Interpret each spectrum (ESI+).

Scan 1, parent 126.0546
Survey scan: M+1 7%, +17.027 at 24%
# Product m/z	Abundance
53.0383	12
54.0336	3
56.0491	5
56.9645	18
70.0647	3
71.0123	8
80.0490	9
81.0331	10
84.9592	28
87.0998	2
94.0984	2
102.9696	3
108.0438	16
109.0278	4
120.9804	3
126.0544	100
Precursor loses NH3 to 109.0278, H2O to 108.0438, CH3NO to 81.0331, CH2O2 to 80.0490. The ion is C6H8NO2+. May be an in-source fragment. It comes off at 553 s. Collision energy 35.

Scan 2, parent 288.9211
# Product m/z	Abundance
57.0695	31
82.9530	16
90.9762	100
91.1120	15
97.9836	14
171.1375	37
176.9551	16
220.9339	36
No annotation. It comes off at 553 s. Collision energy 35.

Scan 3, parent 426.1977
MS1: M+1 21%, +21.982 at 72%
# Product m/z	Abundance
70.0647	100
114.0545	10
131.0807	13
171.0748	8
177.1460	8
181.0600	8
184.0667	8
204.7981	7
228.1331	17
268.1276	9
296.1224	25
Unknown. It comes off at 553 s. Collision energy 35.

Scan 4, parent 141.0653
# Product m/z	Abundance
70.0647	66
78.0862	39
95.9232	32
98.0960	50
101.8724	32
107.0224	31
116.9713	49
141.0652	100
Tentative composition C6H9N2O2+. Much of the strong signal is not assigned to this ion. The spectrum may be mixed. It comes off at 554 s. Collision energy 35.

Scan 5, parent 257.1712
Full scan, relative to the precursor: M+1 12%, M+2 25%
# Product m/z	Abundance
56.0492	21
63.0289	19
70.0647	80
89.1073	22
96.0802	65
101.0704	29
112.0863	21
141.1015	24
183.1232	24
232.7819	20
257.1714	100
No confident match or formula. It comes off at 554 s. Collision energy 35.

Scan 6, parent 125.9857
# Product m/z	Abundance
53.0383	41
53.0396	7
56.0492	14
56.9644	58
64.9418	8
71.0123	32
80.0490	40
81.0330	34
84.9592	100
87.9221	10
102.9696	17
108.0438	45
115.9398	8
Unknown. The spectrum may be mixed. It comes off at 554 s. Collision energy 35.

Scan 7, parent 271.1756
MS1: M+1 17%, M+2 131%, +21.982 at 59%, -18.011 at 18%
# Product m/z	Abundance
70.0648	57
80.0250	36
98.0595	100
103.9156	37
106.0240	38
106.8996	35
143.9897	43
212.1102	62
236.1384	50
Precursor loses H2O + NH3 to 236.1384. Ion C12H23N4O3+, likely [M+H]+ of C12H22N4O3; structure open. A better scan would help confirm this. It comes off at 554 s. Collision energy 35.
Possible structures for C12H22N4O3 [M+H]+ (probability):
  NCCCCC(NC(=O)C1CCCN1C=O)C(N)=O (in silico): 0.14
  something else: 0.86

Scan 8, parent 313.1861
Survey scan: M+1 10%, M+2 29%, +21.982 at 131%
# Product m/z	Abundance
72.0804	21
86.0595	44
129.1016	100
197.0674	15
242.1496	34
Tentative composition C14H25N4O4+. It comes off at 554 s. Collision energy 35.
Possible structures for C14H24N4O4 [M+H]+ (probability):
  CCC1NC(=O)CNC(=O)C(C(C)C)NC(=O)C(C)NC1=O (in silico): 0.10
  something else: 0.90

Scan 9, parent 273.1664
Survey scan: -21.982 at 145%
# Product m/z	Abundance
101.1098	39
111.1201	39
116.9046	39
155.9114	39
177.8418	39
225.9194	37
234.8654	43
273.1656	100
The ion is C10H21N6O3+. A better scan would help confirm this. Much of the strong signal is not assigned to this ion. It comes off at 555 s. Collision energy 35.

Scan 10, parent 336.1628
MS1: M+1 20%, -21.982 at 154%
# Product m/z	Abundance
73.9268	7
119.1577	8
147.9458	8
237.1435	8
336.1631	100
The ion is C13H23N5NaO4+. Another ion of the same compound would help confirm this. It comes off at 556 s. Collision energy 35.

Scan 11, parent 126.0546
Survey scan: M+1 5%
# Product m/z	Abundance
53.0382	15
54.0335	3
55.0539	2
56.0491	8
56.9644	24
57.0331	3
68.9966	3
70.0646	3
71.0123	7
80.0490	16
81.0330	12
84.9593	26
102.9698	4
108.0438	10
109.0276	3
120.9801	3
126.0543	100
Precursor loses NH3 to 109.0276, H2O to 108.0438, CH3NO to 81.0330, CH2O2 to 80.0490. The ion is C6H8NO2+. May be an in-source fragment. It comes off at 556 s. Collision energy 35.

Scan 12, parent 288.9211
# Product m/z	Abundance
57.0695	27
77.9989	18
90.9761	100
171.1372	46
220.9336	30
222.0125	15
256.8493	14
No annotation. It comes off at 556 s. Collision energy 35.

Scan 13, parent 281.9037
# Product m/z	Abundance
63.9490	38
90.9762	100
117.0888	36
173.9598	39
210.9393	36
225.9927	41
Reads as inorganic or metal-containing ion. It comes off at 557 s. Collision energy 35.

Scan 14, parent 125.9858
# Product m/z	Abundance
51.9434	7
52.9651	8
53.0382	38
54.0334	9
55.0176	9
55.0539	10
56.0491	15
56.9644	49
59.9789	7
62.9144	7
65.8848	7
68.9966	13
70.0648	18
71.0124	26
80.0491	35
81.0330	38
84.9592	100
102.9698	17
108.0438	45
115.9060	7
Unknown. The spectrum may be mixed. It comes off at 557 s. Collision energy 35.

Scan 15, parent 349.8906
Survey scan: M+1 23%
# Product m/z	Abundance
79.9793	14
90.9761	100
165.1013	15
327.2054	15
Reads as inorganic or metal-containing ion. It comes off at 558 s. Collision energy 35.

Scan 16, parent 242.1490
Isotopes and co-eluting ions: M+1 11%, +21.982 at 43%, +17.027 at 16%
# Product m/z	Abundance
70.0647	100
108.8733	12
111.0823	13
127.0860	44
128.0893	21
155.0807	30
Tentatively NCC(=O)N1CCCC1C(=O)N1CCOCC1 or a related isomer (C11H19N3O3, [M+H]+). It comes off at 558 s. Collision energy 35.
Possible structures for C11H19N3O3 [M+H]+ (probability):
  NCC(=O)N1CCCC1C(=O)N1CCOCC1: 0.52
  something else: 0.48

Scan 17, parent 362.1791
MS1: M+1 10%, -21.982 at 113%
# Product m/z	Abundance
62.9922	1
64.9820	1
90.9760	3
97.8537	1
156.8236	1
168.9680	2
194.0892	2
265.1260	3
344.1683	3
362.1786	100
Precursor loses H2O to 344.1683. Tentative composition C15H25N5NaO4+. A better scan would help confirm this. It comes off at 559 s. Collision energy 35.

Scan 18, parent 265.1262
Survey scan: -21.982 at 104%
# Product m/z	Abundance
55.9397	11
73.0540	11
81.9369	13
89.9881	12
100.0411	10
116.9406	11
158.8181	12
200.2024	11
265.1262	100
The ion is C10H18N4NaO3+. Another ion of the same compound would help confirm this. It comes off at 559 s. Collision energy 35.

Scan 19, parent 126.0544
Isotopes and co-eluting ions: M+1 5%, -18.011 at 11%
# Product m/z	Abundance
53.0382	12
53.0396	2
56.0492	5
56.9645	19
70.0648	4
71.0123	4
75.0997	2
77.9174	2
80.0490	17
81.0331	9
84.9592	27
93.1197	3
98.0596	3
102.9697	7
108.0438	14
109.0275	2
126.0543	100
Precursor loses H2O to 108.0438, CO to 98.0596, CH3NO to 81.0331, CH2O2 to 80.0490. Ion C6H8NO2+, likely [M+H]+ of C6H7NO2; structure open. It comes off at 559 s. Collision energy 35.
Possible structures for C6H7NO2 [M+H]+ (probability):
  7-methyl-4H-1,4-oxazepin-5-one, CC1=CC(=O)NC=CO1: 0.09
  2-methyl-4H-1,4-oxazepin-5-one, CC1=CNC(=O)C=CO1: 0.06
  Cc1occc(=O)c1N (in silico): 0.04
  2-methyl-1,4-oxazepin-6-ol, CC1=CN=CC(O)=CO1: 0.03
  Cc1c(N)occc1=O (in silico): 0.03
  something else: 0.75

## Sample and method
Species: Homo sapiens
Acquired on: Obitrap ID-X Tribrid
Study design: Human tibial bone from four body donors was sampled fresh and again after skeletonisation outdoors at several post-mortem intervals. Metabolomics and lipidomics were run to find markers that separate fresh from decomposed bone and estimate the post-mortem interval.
Material: tibial bone
Method: HILIC, positive ESI, metabolomics
Time: 834 days post-mortem
Decomposition stage: Skeletonised
Clinical group: deceased body donor
Title: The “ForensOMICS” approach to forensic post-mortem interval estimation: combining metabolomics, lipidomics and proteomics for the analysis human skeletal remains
